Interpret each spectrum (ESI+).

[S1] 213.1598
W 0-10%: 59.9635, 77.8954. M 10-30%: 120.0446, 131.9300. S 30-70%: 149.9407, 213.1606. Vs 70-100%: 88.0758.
[M+H]+ of C11H20N2O2; a weak lead is N-cyclohexylmorpholine-4-carboxamide, O=C(NC1CCCCC1)N1CCOCC1 or something close to it. Likely class: Oxazinanes. Retention time: 5.2 min.
Possible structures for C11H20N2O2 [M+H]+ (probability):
0.39 N-cyclohexylmorpholine-4-carboxamide, O=C(NC1CCCCC1)N1CCOCC1
0.61 something else
Peak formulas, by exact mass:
m/z 88.0758 C4H10NO+ loss of C7H11NO
m/z 213.1606 C11H21N2O2+ precursor

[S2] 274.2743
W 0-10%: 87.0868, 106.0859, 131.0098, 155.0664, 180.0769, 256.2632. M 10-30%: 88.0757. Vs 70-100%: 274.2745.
[M+H]+ of C16H35NO2; a weak lead is Lauryldiethanolamine, CCCCCCCCCCCCN(CCO)CCO or something close to it. Retention time: 8.8 min.
Possible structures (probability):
0.61 Lauryldiethanolamine, CCCCCCCCCCCCN(CCO)CCO as [M+H]+
0.18 Palmitic acid, CCCCCCCCCCCCCCCC(=O)O as [M+NH4]+
0.21 something else
Peak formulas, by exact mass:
m/z 88.0757 C4H10NO+ loss of C12H26O
m/z 106.0859 C4H12NO2+ loss of C12H24
m/z 256.2632 C16H34NO+ loss of H2O
m/z 274.2745 C16H36NO2+ precursor

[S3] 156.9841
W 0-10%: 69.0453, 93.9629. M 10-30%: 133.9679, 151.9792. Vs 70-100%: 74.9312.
Likely inorganic or metal-containing ion. Retention time: 3.7 min.

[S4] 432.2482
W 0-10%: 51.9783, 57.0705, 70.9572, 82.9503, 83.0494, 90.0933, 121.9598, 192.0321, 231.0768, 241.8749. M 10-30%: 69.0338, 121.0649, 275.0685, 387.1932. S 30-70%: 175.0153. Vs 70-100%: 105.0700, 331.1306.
Fragments with one fitting formula: 121.0649 C8H9O+, 105.0700 C8H9+, 83.0494 C5H7O+, 69.0338 C4H5O+, 57.0705 C4H9+. Formula: undetermined. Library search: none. Retention time: 5.4 min.

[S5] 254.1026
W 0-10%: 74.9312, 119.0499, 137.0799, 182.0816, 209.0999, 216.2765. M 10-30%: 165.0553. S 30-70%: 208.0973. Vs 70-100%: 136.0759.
[M+H]+ of C12H15NO5, probably N-Lactoyl-tyrosine (N-Lac-Tyr), CC(O)C(=O)NC(Cc1ccc(O)cc1)C(=O)O. Retention time: 1.4 min.
Possible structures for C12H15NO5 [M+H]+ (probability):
0.90 N-Lactoyl-tyrosine (N-Lac-Tyr), CC(O)C(=O)NC(Cc1ccc(O)cc1)C(=O)O
0.10 something else
Peak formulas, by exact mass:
m/z 119.0499 C8H7O+ loss of C4H9NO4
m/z 136.0759 C8H10NO+ tyrosine immonium
m/z 165.0553 C9H9O3+ (*C(Cc1ccc(O)cc1)C(=O)O)
m/z 182.0816 C9H12NO3+ (*NC(Cc1ccc(O)cc1)C(=O)O)
m/z 208.0973 C11H14NO3+ loss of CH2O2

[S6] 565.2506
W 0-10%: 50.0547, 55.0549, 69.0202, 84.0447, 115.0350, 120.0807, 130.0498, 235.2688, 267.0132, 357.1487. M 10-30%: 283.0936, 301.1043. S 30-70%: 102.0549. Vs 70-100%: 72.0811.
Fragments with one fitting formula: 130.0498 C5H8NO3+, 102.0549 C4H8NO2+, 84.0447 C4H6NO+, 72.0811 C4H10N+. Candidate ion formulas, none certain: C26H37N4O10+ (score 0.14, explains 83%). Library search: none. Retention time: 3.5 min.

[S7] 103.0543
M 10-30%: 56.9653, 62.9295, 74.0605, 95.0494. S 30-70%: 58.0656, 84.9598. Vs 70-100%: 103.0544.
Formula: undetermined. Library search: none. Retention time: 2.9 min.

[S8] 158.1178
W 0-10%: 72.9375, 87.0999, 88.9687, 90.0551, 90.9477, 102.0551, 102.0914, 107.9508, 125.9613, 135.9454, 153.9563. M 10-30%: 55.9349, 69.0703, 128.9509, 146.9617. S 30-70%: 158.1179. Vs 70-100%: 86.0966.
The ion is C8H16NO2+. A better scan would help confirm this. Retention time: 3.0 min.
Peak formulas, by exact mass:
m/z 69.0703 C5H9+ loss of C3H7NO2
m/z 86.0966 C5H12N+ loss of C3H4O2
m/z 102.0551 C4H8NO2+ loss of C4H8
m/z 158.1179 C8H16NO2+ precursor

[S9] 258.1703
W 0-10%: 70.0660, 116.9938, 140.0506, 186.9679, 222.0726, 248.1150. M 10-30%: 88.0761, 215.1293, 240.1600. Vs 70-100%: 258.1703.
Ion C13H24NO4+, likely [M+H]+ of C13H23NO4; structure open. Retention time: 2.7 min.

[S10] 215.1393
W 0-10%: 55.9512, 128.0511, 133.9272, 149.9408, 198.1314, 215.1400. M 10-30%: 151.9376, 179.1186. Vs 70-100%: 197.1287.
[M+H]+ of C10H18N2O3; best candidate, uncertain: Dethiobiotin, CC1NC(=O)NC1CCCCCC(=O)O. Retention time: 2.7 min.
Possible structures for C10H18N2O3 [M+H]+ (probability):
0.68 Dethiobiotin, CC1NC(=O)NC1CCCCCC(=O)O
0.05 6-[(4R,5R)-5-(hydroxymethyl)-2-oxoimidazolidin-4-yl]hexanal, O=CCCCCCC1NC(=O)NC1CO
0.27 something else
Peak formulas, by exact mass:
m/z 179.1186 C10H15N2O+ loss of 2 H2O
m/z 197.1287 C10H17N2O2+ loss of H2O
m/z 215.1400 C10H19N2O3+ precursor

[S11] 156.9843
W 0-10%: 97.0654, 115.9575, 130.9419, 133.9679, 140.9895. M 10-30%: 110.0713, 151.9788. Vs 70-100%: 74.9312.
Likely inorganic or metal-containing ion. Retention time: 4.2 min.

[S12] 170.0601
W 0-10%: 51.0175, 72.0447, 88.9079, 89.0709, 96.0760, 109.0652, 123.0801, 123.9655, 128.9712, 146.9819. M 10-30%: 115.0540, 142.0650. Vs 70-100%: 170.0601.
The ion is C11H8NO+. Retention time: 3.5 min.

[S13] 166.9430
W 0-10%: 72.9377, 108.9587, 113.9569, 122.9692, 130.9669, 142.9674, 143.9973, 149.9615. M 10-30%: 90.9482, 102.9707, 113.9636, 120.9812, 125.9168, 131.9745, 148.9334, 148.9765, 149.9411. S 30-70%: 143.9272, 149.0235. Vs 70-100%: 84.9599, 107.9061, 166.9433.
Likely inorganic or metal-containing ion. Retention time: 12.4 min.

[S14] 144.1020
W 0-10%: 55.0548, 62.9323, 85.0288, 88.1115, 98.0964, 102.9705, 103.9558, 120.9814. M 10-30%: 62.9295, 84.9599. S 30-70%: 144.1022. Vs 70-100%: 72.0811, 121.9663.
The ion is C7H14NO2+. Much of the strong signal is not assigned to this ion. Retention time: 3.1 min.

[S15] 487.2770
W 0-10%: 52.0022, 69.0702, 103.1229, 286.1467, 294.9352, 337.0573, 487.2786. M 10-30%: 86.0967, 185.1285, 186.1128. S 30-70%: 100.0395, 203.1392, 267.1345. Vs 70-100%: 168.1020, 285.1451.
Fragments with one fitting formula: 100.0395 C4H6NO2+, 86.0967 C5H12N+. Candidate ion formulas, none certain: C22H39N4O8+ (score 0.47, explains 87%). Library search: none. Retention time: 2.5 min.

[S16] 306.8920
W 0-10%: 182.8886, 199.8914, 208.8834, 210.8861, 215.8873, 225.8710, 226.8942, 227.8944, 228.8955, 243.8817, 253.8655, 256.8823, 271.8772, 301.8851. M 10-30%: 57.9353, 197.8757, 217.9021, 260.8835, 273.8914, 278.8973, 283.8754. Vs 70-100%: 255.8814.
Likely inorganic or metal-containing ion. Retention time: 11.9 min.

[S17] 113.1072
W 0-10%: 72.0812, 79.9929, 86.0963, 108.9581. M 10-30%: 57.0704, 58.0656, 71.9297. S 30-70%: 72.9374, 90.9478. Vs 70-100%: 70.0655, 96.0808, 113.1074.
Ion C6H13N2+, likely [M+H]+ of C6H12N2; structure open. Retention time: 3.7 min.
Peak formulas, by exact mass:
m/z 57.0704 C4H9+ loss of C2H4N2
m/z 58.0656 C3H8N+ loss of C3H5N
m/z 70.0655 C4H8N+ loss of C2H5N
m/z 72.0812 C4H10N+ loss of C2H3N
m/z 86.0963 C5H12N+ loss of HCN
m/z 96.0808 C6H10N+ loss of NH3
m/z 113.1074 C6H13N2+ precursor

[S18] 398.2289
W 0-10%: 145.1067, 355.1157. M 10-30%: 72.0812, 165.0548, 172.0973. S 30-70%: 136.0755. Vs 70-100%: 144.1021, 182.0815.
Candidate ion formulas, none certain: C19H32N3O6+ (score 0.79, explains 89%). The first would be C19H31N3O6 as [M+H]+. If C19H32N3O6+: assigned ions: 182.0815 C9H12NO3+, 172.0973 C8H14NO3+, 165.0548 C9H9O3+, 144.1021 C7H14NO2+, 136.0755 C8H10NO+, 72.0812 C4H10N+. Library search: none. Retention time: 2.6 min.

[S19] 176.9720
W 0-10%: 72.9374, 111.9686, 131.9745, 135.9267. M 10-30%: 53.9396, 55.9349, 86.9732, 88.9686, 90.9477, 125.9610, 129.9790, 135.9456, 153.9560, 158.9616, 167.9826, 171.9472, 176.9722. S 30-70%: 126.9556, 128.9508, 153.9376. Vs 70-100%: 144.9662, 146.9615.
Likely inorganic or metal-containing ion. Retention time: 12.0 min.

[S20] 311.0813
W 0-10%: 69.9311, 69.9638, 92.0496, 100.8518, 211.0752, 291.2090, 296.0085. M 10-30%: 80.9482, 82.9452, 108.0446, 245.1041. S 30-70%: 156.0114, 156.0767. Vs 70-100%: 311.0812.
[M+H]+ of C12H14N4O4S, probably Sulfadimethoxine, COc1cc(NS(=O)(=O)c2ccc(N)cc2)nc(OC)n1. Likely class: Benzene and substituted derivatives. Retention time: 4.1 min.
Possible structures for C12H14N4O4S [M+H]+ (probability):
0.71 Sulfadimethoxine, COc1cc(NS(=O)(=O)c2ccc(N)cc2)nc(OC)n1
0.12 Sulfadoxine, COc1ncnc(NS(=O)(=O)c2ccc(N)cc2)c1OC
0.08 sulphamoprine, COc1cc(OC)nc(NS(=O)(=O)c2ccc(N)cc2)n1
0.09 something else
Peak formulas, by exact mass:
m/z 92.0496 C6H6N+ (*c1ccc(N)cc1)
m/z 108.0446 C6H6NO+
m/z 156.0114 C6H6NO2S+ (*S(=O)(=O)c1ccc(N)cc1)
m/z 156.0767 C6H10N3O2+ (*Nc1cc(OC)nc(OC)n1)
m/z 245.1041 C12H13N4O2+ loss of H2O2S
m/z 311.0812 C12H15N4O4S+ precursor

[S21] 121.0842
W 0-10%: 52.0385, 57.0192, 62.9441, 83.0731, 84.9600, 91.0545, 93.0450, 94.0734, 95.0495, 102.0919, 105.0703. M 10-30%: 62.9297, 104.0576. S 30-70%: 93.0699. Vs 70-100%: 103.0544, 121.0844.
The ion is C8H10N+. What was isolated is the M+1 isotope of that ion. Retention time: 2.9 min.

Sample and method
Species named by the depositors: Bacteria
Mass spectrometer: Q Exactive
Strain: JB232
Data set: Cheese culture extracts 20190516
Accession: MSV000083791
